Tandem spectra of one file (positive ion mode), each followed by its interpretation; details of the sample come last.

{"spectrum_id": "F1", "precursor_mz": 140.1049, "mass": [140.1044,125.0786,123.0781,122.0956,112.1091,112.0731,111.0654,110.0584,107.0708,106.0640,105.0676,96.0424,95.0830,92.0482,82.0635], "ab": [111,24,69,93,35,87,481,999,148,67,40,136,45,23,24], "annotation": ["C8H14NO+ precursor","","C8H11O+ (loss of NH3)","C8H12N+ (loss of H2O)","","","","C6H8NO+ (loss of C2H6)","","C7H8N+ (loss of CH6O)","C8H9+ (loss of H2O + NH3)","C5H6NO+ (loss of C3H8)","","",""]}
Assignment: C8H14NO+; most likely C8H13NO as [M+H]+. No structure assigned. RT 187 s.

{"spectrum_id": "F2", "precursor_mz": 313.1058, "mass": [295.0938,278.0876,277.0837,267.0999,254.0848,253.0844,249.0865,247.0732,225.0859,212.0765,211.0745,173.0597,168.0998,147.0418,145.0628,121.0259,114.0541,107.0471], "ab": [165,173,616,418,169,654,161,367,120,120,999,159,427,190,140,142,204,143], "annotation": ["C18H15O4+ (loss of H2O)","","C18H13O3+ (loss of 2 H2O)","C17H15O3+ (loss of CH2O2)","","C16H13O3+ (loss of C2H4O2)","C17H13O2+ (loss of CH2O2 + H2O)","C17H11O2+ (loss of CH6O3)","","","C14H11O2+","","","C9H7O2+","C10H9O+","C7H5O2+","","C7H7O+"]}
Assignment: C18H17O5+; most likely C18H16O5 as [M+H]+. No structure assigned. RT 205 s.

{"spectrum_id": "F3", "precursor_mz": 323.1588, "mass": [183.0812,182.0781,167.0792,165.0738,164.0685,163.0384,139.0369,137.0783,136.0737,124.0736,122.0578,111.0415,106.0627,96.0790,96.0438], "ab": [21,100,23,75,999,20,86,54,459,236,38,32,23,35,26], "annotation": ["","C9H12NO3+","","","C9H10NO2+","","C7H7O3+","","C8H10NO+","C7H10NO+","","","","",""]}
Assignment: Best ion formula, uncertain: C16H23N2O5+. RT 189 s.

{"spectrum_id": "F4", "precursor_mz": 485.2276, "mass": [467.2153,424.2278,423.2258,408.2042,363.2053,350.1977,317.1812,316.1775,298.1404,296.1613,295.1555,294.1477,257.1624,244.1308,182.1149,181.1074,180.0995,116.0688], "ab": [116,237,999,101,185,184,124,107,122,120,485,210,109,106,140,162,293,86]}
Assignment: Mass differences fit H2O to 467.2153. Formula candidates: C26H33N2O7+ (96% of fragment height); C23H37N2O7S+ (100% of fragment height). Top candidate: [M+H]+ of C26H32N2O7. Under C26H33N2O7+: fragment formulas: 467.2153 C26H31N2O6+, 423.2258 C25H31N2O4+, 363.2053 C23H27N2O2+, 317.1812 C18H25N2O3+, 298.1404 C18H20NO3+, 294.1477 C19H20NO2+, 257.1624 C16H21N2O+, 244.1308 C15H18NO2+, 182.1149 C10H16NO2+, 180.0995 C10H14NO2+, 116.0688 C5H10NO2+. RT 179 s.

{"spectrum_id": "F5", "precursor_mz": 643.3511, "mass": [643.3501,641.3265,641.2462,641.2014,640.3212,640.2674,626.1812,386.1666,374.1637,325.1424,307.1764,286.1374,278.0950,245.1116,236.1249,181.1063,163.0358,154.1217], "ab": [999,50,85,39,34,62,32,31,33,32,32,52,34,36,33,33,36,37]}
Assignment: Best ion formula, uncertain: C27H56NaO15+. Another ion of the same compound would help confirm this. RT 198 s.

{"spectrum_id": "F6", "precursor_mz": 308.1480, "mass": [233.0684,190.0540,189.0541,171.0438,166.0826,165.0712,164.0686,161.0589,152.0683,147.0419,143.0449,139.0918,138.0895,136.0735,133.0635,126.0889,124.0730,96.0425], "ab": [69,68,350,73,85,149,999,157,93,71,107,64,483,646,92,101,119,211], "annotation": ["","","C11H9O3+","","","","C9H10NO2+","C10H9O2+","C8H10NO2+","C9H7O2+","","","C8H12NO+","C8H10NO+","C9H9O+","C7H12NO+","","C5H6NO+"]}
Assignment: Best ion formula, uncertain: C16H22NO5+. RT 203 s.

{"spectrum_id": "F7", "precursor_mz": 696.4382, "mass": [696.4401,694.2552,693.3430,693.2685,680.4183,680.2318,679.4050,426.1526,334.1414,265.1668,221.1357,180.0996,177.1105,175.0929,134.0926,133.0839,89.0578,87.0421], "ab": [175,197,85,79,103,55,249,62,56,76,72,61,420,101,84,999,663,72], "annotation": ["","","","","","","C30H63O16+ (loss of NH3)","","C21H20NO3+","","C10H21O5+","C10H14NO2+","C8H17O4+","","","C6H13O3+","C4H9O2+","C4H7O2+"]}
Assignment: [M+NH4]+ of C30H62O16; best candidate, uncertain: HO-PEG15-OH, OCCOCCOCCOCCOCCOCCOCCOCCOCCOCCOCCOCCOCCOCCOCCO. This scan alone may not settle the call. RT 213 s.
Structure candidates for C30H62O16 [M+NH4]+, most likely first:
HO-PEG15-OH, OCCOCCOCCOCCOCCOCCOCCOCCOCCOCCOCCOCCOCCOCCOCCO (0.69)
not listed (0.31)

{"spectrum_id": "F8", "precursor_mz": 408.1935, "mass": [408.1938,257.0929,253.1896,236.1646,218.1523,217.1445,199.0513,164.1040,158.0940,157.0109,156.0089,146.0932,130.1082,129.0666,120.0788,108.0426,92.0486,84.0790], "ab": [170,188,47,70,97,189,160,71,62,57,999,91,54,117,228,120,58,117], "annotation": ["C20H30N3O4S+ precursor","C11H17N2O3S+","C14H25N2O2+","","C14H20NO+","","","C10H14NO+","C11H12N+","","C6H6NO2S+","","","","C8H10N+","C6H6NO+","C6H6N+","C5H10N+"]}
Assignment: [M+H]+ of C20H29N3O4S; a weak lead is CC(C)(O)CN(CC(O)C(N)Cc1ccccc1)S(=O)(=O)c1ccc(N)cc1 or something close to it. RT 199 s.
Structure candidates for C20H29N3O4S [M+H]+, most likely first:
CC(C)(O)CN(CC(O)C(N)Cc1ccccc1)S(=O)(=O)c1ccc(N)cc1 (0.23)
CC(CO)CN(CC(O)C(N)Cc1ccccc1)S(=O)(=O)c1ccc(N)cc1 (in silico) (0.08)
not listed (0.69)

{"spectrum_id": "F9", "precursor_mz": 393.2373, "mass": [393.2367,282.1855,281.1840,264.1769,263.1747,237.1941,208.0959,202.1570,164.1039,164.0671,146.0956,134.0939,129.0681,120.0789,113.0582,100.1089,86.0955,69.0324], "ab": [999,132,843,146,494,519,188,609,125,133,163,229,367,393,736,134,163,749], "annotation": ["C21H33N2O5+ precursor","","C15H25N2O3+","","","C14H25N2O+","C11H14NO3+","C14H20N+","","","C10H12N+","C9H12N+","C10H9+","C8H10N+","C6H9O2+","","C5H12N+","C4H5O+"]}
Assignment: [M+H]+ of C21H32N2O5; best candidate, uncertain: CC(C)CNCC(O)C(Cc1ccccc1)NC(=O)OC1COC2OCCC12. RT 203 s.
Structure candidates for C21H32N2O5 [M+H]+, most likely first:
CC(C)CNCC(O)C(Cc1ccccc1)NC(=O)OC1COC2OCCC12 (0.56)
not listed (0.44)

{"spectrum_id": "F10", "precursor_mz": 496.3285, "mass": [496.3286,466.2881,465.2849,449.2610,448.2591,439.3078,362.1968,361.1897,352.2381,335.2097,252.1732,228.1318,214.1168,197.0912,131.0829,127.0480,120.0799,100.0742], "ab": [191,204,437,348,999,151,114,359,111,110,559,141,338,165,177,134,112,245], "annotation": ["C28H42N5O3+ precursor","","C27H37N4O3+ (loss of CH5N)","","","","","","","C22H27N2O+","C18H22N+","C10H18N3O3+","C9H16N3O3+","C9H13N2O3+","C10H11+","C5H7N2O2+","C8H10N+","C5H10NO+"]}
Assignment: Best ion formula, uncertain: C28H42N5O3+. Class: Carboxylic acids and derivatives. RT 194 s.

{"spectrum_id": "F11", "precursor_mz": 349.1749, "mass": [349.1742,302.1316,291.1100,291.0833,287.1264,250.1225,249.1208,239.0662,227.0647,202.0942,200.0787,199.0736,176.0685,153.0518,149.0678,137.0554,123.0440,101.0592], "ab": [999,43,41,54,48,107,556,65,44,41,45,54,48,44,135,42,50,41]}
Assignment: Low-mass fragments fit 123.0440 C7H7O2+. Formula candidates: C18H25N2O5+ (81% of fragment height). RT 179 s.

{"spectrum_id": "F12", "precursor_mz": 225.1210, "mass": [225.1214,207.1111,196.0824,181.1313,170.1171,167.1161,166.1083,153.0984,152.0929,151.1208,151.0848,138.0725,137.0688,123.0903,119.0583,110.0691,109.0743,97.0733], "ab": [73,60,79,290,30,35,107,85,634,49,205,84,999,85,36,37,54,48], "annotation": ["C11H17N2O3+ precursor","C11H15N2O2+ (loss of H2O)","","C10H17N2O+ (loss of CO2)","","","","","","C9H15N2+ (loss of C2H2O3)","C8H11N2O+ (loss of C3H6O2)","","C7H9N2O+ (loss of C4H8O2)","C7H11N2+","","","C6H9N2+",""]}
Assignment: Best ion formula, uncertain: C11H17N2O3+. The call may need more than this one scan. RT 190 s.

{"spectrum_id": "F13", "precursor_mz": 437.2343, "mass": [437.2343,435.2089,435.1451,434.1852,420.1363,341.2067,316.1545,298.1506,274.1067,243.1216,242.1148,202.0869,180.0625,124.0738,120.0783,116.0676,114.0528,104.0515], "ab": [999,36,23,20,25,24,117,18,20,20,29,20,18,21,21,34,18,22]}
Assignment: Ion formula C18H38NaO10+; adduct and structure open. Another ion of the same compound would help confirm this. RT 178 s.

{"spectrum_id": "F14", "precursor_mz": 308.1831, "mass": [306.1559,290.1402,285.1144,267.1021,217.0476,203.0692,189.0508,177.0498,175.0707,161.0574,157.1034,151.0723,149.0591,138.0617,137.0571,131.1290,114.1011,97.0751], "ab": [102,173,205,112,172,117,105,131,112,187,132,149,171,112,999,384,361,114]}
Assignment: Best ion formula, uncertain: C17H26NO4+. Much of the strong signal is not assigned to this ion. RT 178 s.

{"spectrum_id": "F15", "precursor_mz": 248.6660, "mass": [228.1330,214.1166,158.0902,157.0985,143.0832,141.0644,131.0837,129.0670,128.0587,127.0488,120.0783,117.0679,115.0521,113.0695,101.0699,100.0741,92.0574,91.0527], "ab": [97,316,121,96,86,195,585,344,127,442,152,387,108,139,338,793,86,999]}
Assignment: Unknown. RT 194 s.

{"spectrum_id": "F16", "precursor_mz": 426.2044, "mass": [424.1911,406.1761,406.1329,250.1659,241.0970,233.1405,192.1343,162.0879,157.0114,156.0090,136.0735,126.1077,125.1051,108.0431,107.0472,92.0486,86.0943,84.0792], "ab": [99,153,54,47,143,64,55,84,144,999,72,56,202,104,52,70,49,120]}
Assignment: Low-mass fragments fit 92.0486 C6H6N+, 84.0792 C5H10N+. RT 186 s.

{"spectrum_id": "F17", "precursor_mz": 476.3060, "mass": [474.1976,474.1813,459.2807,362.1824,336.1279,258.1075,235.1136,221.0901,193.0894,177.1091,167.0793,133.0847,122.0588,110.0699,89.0581,87.0420,86.0915,84.0790], "ab": [227,193,198,100,90,95,96,102,99,256,103,999,107,187,702,150,95,131], "annotation": ["","","","","","","C10H19O6+","","","C8H17O4+ (piece *CCOCCOCCOCCO)","","C6H13O3+ (piece *CCOCCOCCO)","","","C4H9O2+ (piece *CCOCCO)","C4H7O2+","",""]}
Assignment: [M+NH4]+ of C20H42O11, probably decaethylene glycol, OCCOCCOCCOCCOCCOCCOCCOCCOCCOCCO. RT 186 s.
Structure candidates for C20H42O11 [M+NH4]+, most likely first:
decaethylene glycol, OCCOCCOCCOCCOCCOCCOCCOCCOCCOCCO (0.81)
not listed (0.19)

{"spectrum_id": "F18", "precursor_mz": 307.1629, "mass": [245.0833,232.1860,202.0939,192.0958,180.1024,165.0721,164.0685,160.0737,152.0669,146.0924,138.0902,137.0767,136.0728,126.0876,124.0736,123.0422,122.0571,81.0704], "ab": [57,55,52,109,128,175,999,61,74,132,535,110,769,56,94,53,75,51], "annotation": ["","","","","","","C9H10NO2+","C10H10NO+","","","C8H12NO+","","","","C7H10NO+","C7H7O2+","",""]}
Assignment: Ion formula C16H23N2O4+; adduct and structure open. This scan alone may not settle the call. RT 197 s.

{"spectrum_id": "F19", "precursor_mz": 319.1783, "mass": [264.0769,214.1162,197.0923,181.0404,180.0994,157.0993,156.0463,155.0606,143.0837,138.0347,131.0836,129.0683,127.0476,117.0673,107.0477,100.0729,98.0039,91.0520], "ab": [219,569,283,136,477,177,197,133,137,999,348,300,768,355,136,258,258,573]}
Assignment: Low-mass fragments fit 157.0993 C12H13+, 129.0683 C10H9+. RT 211 s.

{"spectrum_id": "F20", "precursor_mz": 520.3326, "mass": [518.3146,518.2792,518.2333,518.1990,517.2681,517.2296,517.1993,503.3054,315.0959,221.1362,188.0706,177.1089,175.0890,133.0840,120.0806,116.0696,90.0629,89.0582], "ab": [90,119,193,113,87,110,82,173,95,87,92,483,97,999,88,78,109,915], "annotation": ["","","","","","","","","","C10H21O5+ (piece *CCOCCOCCOCCOCCO)","","C8H17O4+ (piece *CCOCCOCCOCCO)","","C6H13O3+ (piece *CCOCCOCCO)","","","","C4H9O2+ (piece *CCOCCO)"]}
Assignment: [M+NH4]+ of C22H46O12, probably undecaethylene glycol, OCCOCCOCCOCCOCCOCCOCCOCCOCCOCCOCCO. RT 192 s.
Structure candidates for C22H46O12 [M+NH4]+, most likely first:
undecaethylene glycol, OCCOCCOCCOCCOCCOCCOCCOCCOCCOCCOCCO (0.85)
not listed (0.15)

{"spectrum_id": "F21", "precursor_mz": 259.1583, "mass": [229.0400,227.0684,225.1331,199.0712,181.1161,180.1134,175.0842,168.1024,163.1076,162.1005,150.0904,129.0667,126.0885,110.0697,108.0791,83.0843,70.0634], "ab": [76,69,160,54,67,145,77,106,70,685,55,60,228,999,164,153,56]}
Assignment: Low-mass fragments fit 70.0634 C4H8N+. RT 215 s.

{"spectrum_id": "F22", "precursor_mz": 424.1890, "mass": [422.1707,406.1785,234.1713,231.1238,218.1529,176.1054,172.0044,158.0940,156.0094,150.0890,146.0946,129.0685,125.1054,124.0374,120.0785,108.0422,98.0583,84.0788], "ab": [171,260,184,173,148,112,709,204,999,139,290,126,674,156,308,252,237,165], "annotation": ["","C20H28N3O4S+ (loss of H2O)","","","C14H20NO+","C11H14NO+","C6H6NO3S+","C11H12N+","C6H6NO2S+","C9H12NO+","C10H12N+","C10H9+","C7H13N2+","C6H6NO2+","C8H10N+","C6H6NO+","C5H8NO+","C5H10N+"]}
Assignment: C20H30N3O5S+; most likely C20H29N3O5S as [M+H]+. No structure assigned. Class: Benzene and substituted derivatives. RT 202 s.

{"spectrum_id": "F23", "precursor_mz": 309.1786, "mass": [309.1786,307.2024,277.0858,263.1725,261.1938,247.0728,219.0760,208.1288,168.0993,166.0827,132.0996,130.0845,120.0786,114.0519,96.0431,86.0940,83.0481,74.0216], "ab": [423,196,93,145,72,232,82,74,292,85,115,83,68,168,999,186,104,98], "annotation": ["C16H25N2O4+ precursor","","","C15H23N2O2+ (loss of CH2O2)","","","","","C9H14NO2+","","C6H14NO2+","C6H12NO2+","C8H10N+","","C5H6NO+","","C5H7O+","C2H4NO2+"]}
Assignment: Best ion formula, uncertain: C16H25N2O4+. This scan alone may not settle the call. RT 206 s.

{"spectrum_id": "F24", "precursor_mz": 357.1797, "mass": [357.1780,355.2059,355.1697,299.0874,221.0914,203.1129,196.1302,166.0844,146.0583,144.0757,136.0720,131.0462,128.0686,128.0460,121.0845,120.0780,107.0499,96.0416], "ab": [551,87,125,80,72,75,82,300,707,93,85,92,72,89,150,999,89,697], "annotation": ["C20H25N2O4+ precursor","","","","C11H13N2O3+","","C11H18NO2+","C9H12NO2+","C9H8NO+","","","","C6H10NO2+","","C5H13O3+","","",""]}
Assignment: C20H25N2O4+; most likely C20H24N2O4 as [M+H]+. No structure assigned. RT 195 s.

{"spectrum_id": "F25", "precursor_mz": 303.1788, "mass": [221.1481,204.1456,203.1407,185.1329,180.1002,175.1474,163.1097,161.1300,160.1192,159.1149,123.0423,121.0993,121.0649,119.0832,115.0737,107.0840,105.0684,93.0684], "ab": [56,54,342,76,61,87,119,160,99,999,58,145,76,270,190,68,53,70], "annotation": ["","","C14H19O+","","","C13H19+","C11H15O+","C12H17+","","C12H15+","C7H7O2+","C9H13+","","C9H11+","C6H11O2+","C8H11+","C8H9+","C7H9+"]}
Assignment: Best ion formula, uncertain: C15H27O6+. RT 193 s.

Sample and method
Sample origin: Homo sapiens
MS platform: maXis
Preparation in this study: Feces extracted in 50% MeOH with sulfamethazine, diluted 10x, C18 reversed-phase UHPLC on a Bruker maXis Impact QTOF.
Sample metadata: clinical group: HIV infection with opioid and methamphetamine addiction; method: C18 RP-UHPLC, Bruker maXis Impact; extract: 50% methanol; material: feces; treatment: no buffer
Title: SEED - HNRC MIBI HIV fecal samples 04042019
